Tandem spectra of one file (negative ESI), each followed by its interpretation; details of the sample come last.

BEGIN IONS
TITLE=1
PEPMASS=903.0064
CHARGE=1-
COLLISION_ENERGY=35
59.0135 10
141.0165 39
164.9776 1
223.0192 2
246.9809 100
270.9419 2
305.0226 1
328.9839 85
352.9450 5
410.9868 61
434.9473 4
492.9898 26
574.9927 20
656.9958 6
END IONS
Reads as salt cluster ion (C20H33O24Na9K-). Observed at 7.4 min.

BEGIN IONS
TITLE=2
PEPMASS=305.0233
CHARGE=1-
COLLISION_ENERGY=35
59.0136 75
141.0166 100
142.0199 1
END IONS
Reads as salt cluster ion (C8H12O8Na3-). Observed at 7.4 min.

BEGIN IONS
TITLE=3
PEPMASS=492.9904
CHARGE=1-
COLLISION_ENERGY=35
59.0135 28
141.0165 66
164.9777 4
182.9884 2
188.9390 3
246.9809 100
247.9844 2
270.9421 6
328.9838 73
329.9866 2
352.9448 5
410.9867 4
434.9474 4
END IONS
Likely inorganic or metal-containing ion. Observed at 7.4 min.

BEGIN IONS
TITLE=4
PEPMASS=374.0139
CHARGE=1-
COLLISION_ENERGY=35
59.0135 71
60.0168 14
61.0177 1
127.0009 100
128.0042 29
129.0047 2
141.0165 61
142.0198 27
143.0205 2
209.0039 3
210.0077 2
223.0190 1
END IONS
Reads as magnesium adduct ion (MgC16H9NO7Na-). Observed at 7.3 min.

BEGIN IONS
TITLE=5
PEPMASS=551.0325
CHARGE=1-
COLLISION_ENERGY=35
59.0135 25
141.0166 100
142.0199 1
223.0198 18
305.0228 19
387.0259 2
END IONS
Reads as salt cluster ion (C14H21O14Na6-). Observed at 7.4 min.

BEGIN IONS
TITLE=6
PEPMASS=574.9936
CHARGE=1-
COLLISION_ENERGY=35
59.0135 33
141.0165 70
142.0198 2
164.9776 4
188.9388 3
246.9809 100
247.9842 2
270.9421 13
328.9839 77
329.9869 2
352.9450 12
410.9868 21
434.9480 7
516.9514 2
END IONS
Likely inorganic or metal-containing ion. Observed at 7.4 min.

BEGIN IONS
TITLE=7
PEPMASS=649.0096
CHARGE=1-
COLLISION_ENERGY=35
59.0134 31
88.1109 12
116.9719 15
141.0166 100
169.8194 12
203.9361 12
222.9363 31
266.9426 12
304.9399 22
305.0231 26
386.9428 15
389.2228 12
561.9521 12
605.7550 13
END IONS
Reads as salt cluster ion (C16H24O16Na6K-). Observed at 7.5 min.

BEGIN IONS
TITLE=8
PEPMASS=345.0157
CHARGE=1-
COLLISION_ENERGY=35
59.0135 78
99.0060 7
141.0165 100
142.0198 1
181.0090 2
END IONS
Reads as salt cluster ion (C8H13O9Na4-). Observed at 7.4 min.

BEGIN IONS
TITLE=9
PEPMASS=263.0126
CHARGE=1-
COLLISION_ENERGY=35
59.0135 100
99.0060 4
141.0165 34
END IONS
Reads as salt cluster ion (C6H10O7Na3-). Observed at 7.5 min.

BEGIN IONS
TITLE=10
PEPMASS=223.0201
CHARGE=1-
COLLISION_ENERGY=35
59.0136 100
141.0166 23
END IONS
Reads as salt cluster ion (C6H9O6Na2-). Observed at 7.4 min.

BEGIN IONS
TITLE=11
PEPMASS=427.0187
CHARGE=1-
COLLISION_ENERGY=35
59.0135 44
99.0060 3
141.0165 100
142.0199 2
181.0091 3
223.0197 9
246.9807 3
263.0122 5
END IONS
Reads as salt cluster ion (C10H16O11Na5-). Observed at 7.4 min.

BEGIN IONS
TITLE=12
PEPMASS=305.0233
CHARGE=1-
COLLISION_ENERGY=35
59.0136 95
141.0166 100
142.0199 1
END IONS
Reads as salt cluster ion (C8H12O8Na3-). Observed at 7.5 min.

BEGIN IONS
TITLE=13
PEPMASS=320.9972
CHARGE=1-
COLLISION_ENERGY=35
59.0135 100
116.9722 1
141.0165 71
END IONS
Reads as salt cluster ion (C8H12O8Na2K-). Observed at 7.5 min.

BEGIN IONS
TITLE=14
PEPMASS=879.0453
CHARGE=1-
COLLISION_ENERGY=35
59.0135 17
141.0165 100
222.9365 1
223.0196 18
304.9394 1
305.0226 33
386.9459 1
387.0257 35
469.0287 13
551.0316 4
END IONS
Reads as salt cluster ion (C22H33O22Na10-). Observed at 7.4 min.

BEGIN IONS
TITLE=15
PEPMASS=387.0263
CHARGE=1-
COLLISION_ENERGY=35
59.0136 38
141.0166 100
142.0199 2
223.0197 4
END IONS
Reads as salt cluster ion (C10H15O10Na4-). Observed at 7.4 min.

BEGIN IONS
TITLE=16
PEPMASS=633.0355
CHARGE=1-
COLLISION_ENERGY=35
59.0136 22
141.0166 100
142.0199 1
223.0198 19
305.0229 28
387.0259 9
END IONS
Reads as salt cluster ion (C16H24O16Na7-). Observed at 7.4 min.

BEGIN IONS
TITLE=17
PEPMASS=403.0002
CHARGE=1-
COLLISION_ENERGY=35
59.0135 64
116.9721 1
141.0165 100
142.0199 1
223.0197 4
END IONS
Reads as salt cluster ion (C8H15O12PNa3-). Observed at 7.4 min.

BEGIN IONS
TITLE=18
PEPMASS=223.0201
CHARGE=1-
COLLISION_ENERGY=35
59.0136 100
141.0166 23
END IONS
Reads as salt cluster ion (C6H9O6Na2-). Observed at 7.4 min.

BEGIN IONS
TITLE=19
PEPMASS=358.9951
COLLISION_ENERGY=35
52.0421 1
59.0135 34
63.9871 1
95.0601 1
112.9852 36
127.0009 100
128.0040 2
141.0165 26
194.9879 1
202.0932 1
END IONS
Reads as salt cluster ion (C8H9O8F3Na3-). Observed at 7.4 min.

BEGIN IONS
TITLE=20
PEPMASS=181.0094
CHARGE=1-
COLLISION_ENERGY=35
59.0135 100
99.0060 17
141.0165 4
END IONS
Reads as salt cluster ion (C4H7O5Na2-). Observed at 7.5 min.

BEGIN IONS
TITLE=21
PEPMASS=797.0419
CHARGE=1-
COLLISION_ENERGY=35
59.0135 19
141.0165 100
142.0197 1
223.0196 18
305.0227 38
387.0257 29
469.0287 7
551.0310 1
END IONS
Reads as salt cluster ion (C20H30O20Na9-). Observed at 7.4 min.

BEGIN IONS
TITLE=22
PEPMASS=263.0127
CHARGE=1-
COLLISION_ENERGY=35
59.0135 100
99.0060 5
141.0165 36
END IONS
Reads as salt cluster ion (C6H10O7Na3-). Observed at 7.4 min.

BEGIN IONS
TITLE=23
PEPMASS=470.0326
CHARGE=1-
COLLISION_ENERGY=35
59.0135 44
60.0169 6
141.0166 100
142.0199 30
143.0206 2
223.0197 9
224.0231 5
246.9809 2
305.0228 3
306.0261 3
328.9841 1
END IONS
Reads as magnesium adduct ion (MgC18H15O12Na-). Observed at 7.4 min.

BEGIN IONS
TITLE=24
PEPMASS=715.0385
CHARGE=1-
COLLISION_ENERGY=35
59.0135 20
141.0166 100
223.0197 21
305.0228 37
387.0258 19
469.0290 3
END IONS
Reads as salt cluster ion (C18H27O18Na8-). Observed at 7.4 min.

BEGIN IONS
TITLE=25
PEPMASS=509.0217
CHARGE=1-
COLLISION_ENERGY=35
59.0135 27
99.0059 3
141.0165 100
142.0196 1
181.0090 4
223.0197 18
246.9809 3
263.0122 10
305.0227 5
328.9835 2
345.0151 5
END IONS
Reads as salt cluster ion (C12H19O13Na6-). Observed at 7.4 min.

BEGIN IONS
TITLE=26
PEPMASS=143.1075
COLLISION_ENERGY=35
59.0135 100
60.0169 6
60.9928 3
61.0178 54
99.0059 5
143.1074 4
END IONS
Tentative composition C8H15O2-. The spectrum may be mixed. Observed at 7.3 min.
Fragment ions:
- 59.0135 = C2H3O2-
- 143.1074 = precursor

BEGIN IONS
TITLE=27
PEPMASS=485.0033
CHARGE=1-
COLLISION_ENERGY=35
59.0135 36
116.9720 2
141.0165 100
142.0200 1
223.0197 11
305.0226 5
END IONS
Reads as salt cluster ion (C12H18O12Na4K-). Observed at 7.4 min.

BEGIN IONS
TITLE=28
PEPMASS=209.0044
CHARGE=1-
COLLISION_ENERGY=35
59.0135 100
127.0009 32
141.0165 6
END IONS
Reads as salt cluster ion (C5H7O6Na2-). Observed at 7.4 min.

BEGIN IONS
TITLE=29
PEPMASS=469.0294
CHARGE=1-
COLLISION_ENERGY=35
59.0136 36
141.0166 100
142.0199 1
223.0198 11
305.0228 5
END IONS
Reads as salt cluster ion (C12H18O12Na5-). Observed at 7.4 min.

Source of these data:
Species: Vibrio cholerae
Mass spectrometer: Thermo Fusion Orbitrap
Strain: N16961 background
Genotype: wild type
Material: bacterial cells
Method: hilic neg
This injection: sample source: Bacterial origin
Project: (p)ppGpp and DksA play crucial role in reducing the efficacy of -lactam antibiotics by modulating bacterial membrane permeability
